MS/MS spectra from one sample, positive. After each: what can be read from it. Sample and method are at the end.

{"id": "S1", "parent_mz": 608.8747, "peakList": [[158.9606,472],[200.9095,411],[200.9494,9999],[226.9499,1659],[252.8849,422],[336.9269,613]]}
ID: Likely inorganic or metal-containing ion. Estimated probability 0.80. Observed at 9.1 min.

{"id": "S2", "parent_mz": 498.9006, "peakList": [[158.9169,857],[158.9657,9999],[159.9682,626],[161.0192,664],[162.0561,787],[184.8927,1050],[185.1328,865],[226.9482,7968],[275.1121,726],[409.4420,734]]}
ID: Likely inorganic or metal-containing ion. This scan alone may not settle the call. Estimated probability 0.78. Observed at 9.2 min.

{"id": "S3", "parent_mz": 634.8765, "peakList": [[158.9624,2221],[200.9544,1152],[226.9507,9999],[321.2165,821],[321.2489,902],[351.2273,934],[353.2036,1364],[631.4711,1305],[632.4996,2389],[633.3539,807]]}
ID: Likely inorganic or metal-containing ion. This scan alone may not settle the call. Estimated probability 0.78. Observed at 9.2 min.

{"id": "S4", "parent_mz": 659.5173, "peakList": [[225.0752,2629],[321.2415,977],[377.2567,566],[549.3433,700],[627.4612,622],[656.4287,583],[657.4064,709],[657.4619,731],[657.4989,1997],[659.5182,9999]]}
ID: The ion is C39H72NaO6+. This scan alone may not settle the call. Observed at 9.2 min.

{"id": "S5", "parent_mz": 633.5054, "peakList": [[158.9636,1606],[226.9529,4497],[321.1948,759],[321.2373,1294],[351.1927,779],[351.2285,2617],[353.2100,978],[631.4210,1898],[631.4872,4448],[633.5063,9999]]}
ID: The ion is C37H70NaO6+. This scan alone may not settle the call. Observed at 9.2 min.

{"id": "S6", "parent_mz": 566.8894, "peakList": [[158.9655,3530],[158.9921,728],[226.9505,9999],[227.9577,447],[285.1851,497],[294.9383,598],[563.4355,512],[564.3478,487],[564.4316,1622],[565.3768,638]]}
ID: Likely inorganic or metal-containing ion. Estimated probability 0.80. Observed at 9.2 min.

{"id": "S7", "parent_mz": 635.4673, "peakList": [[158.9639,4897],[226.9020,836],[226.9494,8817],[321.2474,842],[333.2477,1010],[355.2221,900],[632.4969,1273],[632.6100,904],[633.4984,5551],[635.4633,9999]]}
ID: Tentative composition C34H68O8P+. This scan alone may not settle the call. Much of the strong signal is not assigned to this ion. Observed at 9.2 min.

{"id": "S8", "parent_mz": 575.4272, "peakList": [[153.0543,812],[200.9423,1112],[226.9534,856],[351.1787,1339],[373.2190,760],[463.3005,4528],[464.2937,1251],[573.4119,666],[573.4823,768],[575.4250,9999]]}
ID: Tentative composition C33H60NaO6+. This scan alone may not settle the call. Observed at 9.3 min.

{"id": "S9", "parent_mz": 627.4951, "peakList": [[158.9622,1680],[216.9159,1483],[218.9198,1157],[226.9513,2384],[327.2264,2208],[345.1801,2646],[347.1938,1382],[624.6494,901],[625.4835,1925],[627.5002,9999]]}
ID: Tentative composition C38H68NaO5+. This ion alone may not settle the call. Observed at 9.3 min.

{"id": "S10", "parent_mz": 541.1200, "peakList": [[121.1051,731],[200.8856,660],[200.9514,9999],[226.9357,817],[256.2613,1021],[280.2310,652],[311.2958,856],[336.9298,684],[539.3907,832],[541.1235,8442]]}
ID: Likely siloxane background ion. This scan alone may not settle the call. Estimated probability 0.93. Observed at 9.3 min.

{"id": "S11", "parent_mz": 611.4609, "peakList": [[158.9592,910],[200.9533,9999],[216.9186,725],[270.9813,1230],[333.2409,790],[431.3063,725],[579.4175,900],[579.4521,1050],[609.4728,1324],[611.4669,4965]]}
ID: Tentative composition C37H64NaO5+. This scan alone may not settle the call. Much of the strong signal is not assigned to this ion. Observed at 9.3 min.

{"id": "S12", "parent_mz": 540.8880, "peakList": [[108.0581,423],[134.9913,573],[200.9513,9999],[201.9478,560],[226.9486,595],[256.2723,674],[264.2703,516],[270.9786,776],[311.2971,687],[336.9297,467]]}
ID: Likely inorganic or metal-containing ion. This scan alone may not settle the call. Estimated probability 0.78. Observed at 9.3 min.

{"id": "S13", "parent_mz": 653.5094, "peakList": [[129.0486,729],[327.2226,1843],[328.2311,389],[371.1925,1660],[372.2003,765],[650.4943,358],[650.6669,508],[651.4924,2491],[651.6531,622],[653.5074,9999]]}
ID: Tentative composition C40H70NaO5+. This ion alone may not settle the call. Observed at 9.4 min.

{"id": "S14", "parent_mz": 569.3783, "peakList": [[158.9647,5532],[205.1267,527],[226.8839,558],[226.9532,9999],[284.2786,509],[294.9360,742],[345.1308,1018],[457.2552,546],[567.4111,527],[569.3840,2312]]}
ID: The ion is C33H54NaO6+. This ion alone may not settle the call. Much of the strong signal is not assigned to this ion. Observed at 9.4 min.

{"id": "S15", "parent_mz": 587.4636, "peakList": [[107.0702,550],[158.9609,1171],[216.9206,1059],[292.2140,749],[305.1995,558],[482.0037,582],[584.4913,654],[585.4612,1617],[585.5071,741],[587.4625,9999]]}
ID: Tentative composition C35H64NaO5+. This scan alone may not settle the call. Observed at 9.4 min.

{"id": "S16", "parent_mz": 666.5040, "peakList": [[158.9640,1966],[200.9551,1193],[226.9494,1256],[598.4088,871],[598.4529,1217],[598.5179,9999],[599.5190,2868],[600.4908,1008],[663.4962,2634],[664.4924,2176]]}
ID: Likely inorganic or metal-containing ion. This scan alone may not settle the call. Estimated probability 0.78. Observed at 9.5 min.

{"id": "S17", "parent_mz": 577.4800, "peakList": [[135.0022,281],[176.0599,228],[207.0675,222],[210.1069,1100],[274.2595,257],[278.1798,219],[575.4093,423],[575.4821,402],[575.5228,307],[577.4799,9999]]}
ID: Tentative composition C36H65O5+. This ion alone may not settle the call. Observed at 9.7 min.

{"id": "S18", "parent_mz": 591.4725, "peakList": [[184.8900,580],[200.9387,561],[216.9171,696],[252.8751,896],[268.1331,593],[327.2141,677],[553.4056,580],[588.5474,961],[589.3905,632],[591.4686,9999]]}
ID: Tentative composition C35H66NaO5+. What was isolated is the M+2 isotope of that ion. Observed at 9.7 min.

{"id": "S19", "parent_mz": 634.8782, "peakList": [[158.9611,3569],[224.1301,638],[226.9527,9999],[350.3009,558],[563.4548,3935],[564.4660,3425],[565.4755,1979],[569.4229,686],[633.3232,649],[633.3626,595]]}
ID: Likely inorganic or metal-containing ion. This scan alone may not settle the call. Estimated probability 0.78. Observed at 9.7 min.

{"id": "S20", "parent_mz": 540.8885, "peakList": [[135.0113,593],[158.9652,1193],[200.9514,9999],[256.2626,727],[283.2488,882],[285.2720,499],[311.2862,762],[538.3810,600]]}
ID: Likely inorganic or metal-containing ion. This scan alone may not settle the call. Estimated probability 0.76. Observed at 9.7 min.

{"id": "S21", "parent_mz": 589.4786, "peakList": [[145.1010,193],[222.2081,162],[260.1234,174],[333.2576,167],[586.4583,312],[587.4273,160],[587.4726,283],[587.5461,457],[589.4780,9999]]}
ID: The ion is C35H66NaO5+. This scan alone may not settle the call. Observed at 9.8 min.

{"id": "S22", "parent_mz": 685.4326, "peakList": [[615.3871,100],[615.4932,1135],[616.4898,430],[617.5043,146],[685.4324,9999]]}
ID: The ion is C42H63NaO4P+. This ion alone may not settle the call. Observed at 9.8 min.

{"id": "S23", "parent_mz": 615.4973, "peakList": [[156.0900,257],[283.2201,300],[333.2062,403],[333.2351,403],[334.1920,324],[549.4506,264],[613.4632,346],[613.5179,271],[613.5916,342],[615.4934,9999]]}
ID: Tentative composition C39H67O5+. This scan alone may not settle the call. Observed at 9.8 min.

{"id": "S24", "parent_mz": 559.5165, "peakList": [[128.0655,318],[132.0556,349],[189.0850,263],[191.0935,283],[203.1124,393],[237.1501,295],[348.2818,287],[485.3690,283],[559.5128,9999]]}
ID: The ion is C34H68N2NaO2+. This ion alone may not settle the call. Observed at 9.9 min.

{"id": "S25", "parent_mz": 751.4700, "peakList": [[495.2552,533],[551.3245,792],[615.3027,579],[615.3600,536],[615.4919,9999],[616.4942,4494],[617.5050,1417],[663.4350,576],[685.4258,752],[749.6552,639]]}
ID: Tentative composition C40H73KO8P+. This ion alone may not settle the call. Estimated probability 0.80. Observed at 9.9 min.
Peak formulas, by exact mass: 551.3245 = C29H53KO5P+; 617.5050 = C39H70O3P+ loss of CH3KO5; 685.4258 = C35H67KO8P+ loss of C5H6

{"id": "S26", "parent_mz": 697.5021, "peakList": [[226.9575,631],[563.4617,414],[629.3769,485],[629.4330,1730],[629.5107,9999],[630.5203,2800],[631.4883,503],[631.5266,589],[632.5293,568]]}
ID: Likely inorganic or metal-containing ion. Estimated probability 0.80. Observed at 10.1 min.

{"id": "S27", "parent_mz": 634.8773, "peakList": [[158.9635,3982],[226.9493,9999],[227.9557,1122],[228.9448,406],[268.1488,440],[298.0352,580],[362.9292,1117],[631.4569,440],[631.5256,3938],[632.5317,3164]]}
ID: Likely inorganic or metal-containing ion. This scan alone may not settle the call. Estimated probability 0.78. Observed at 10.1 min.

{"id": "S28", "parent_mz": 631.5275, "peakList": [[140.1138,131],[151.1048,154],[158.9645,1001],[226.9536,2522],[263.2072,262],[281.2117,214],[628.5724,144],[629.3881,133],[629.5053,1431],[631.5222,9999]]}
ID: Likely inorganic or metal-containing ion. This scan alone may not settle the call. Estimated probability 0.78. Observed at 10.2 min.

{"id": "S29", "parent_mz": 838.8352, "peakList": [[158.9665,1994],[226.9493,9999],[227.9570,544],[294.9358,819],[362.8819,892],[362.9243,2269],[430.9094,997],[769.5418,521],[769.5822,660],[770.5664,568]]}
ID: Likely salt cluster ion: C12H8O20F6Na11+. Estimated probability 0.89. Observed at 10.2 min.

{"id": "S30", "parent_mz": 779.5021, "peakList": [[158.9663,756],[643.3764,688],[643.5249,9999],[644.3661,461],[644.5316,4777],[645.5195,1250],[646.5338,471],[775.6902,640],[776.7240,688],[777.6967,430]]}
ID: Tentative composition C42H77KO8P+. This ion alone may not settle the call. Estimated probability 0.78. Observed at 10.3 min.
Peak formulas, by exact mass: 643.3764 = C32H61KO8P+ loss of C10H16

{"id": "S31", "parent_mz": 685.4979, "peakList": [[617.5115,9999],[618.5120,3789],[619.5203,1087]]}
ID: Likely siloxane background ion. This scan alone may not settle the call. Estimated probability 0.93. Observed at 10.3 min.

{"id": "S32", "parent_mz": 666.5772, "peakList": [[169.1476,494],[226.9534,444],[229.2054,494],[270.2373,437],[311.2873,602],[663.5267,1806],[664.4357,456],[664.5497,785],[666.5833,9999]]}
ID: Likely inorganic or metal-containing ion. This scan alone may not settle the call. Estimated probability 0.78. Observed at 10.4 min.

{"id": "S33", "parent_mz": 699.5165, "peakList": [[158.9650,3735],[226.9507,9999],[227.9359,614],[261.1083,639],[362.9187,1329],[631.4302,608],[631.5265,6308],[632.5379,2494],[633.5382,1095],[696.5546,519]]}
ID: Likely inorganic or metal-containing ion. This scan alone may not settle the call. Estimated probability 0.78. Observed at 10.6 min.

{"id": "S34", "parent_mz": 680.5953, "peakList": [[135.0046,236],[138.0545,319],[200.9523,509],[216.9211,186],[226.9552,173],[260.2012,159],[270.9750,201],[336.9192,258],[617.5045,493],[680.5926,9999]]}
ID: Tentative composition C45H78NO3+. This ion alone may not settle the call. Observed at 10.6 min.

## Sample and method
Source given for the study: animalia
Instrument: maXis
Preparation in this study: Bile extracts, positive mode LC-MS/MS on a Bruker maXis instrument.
Material: bile
Method: positive mode LC-MS/MS, maXis
Dataset: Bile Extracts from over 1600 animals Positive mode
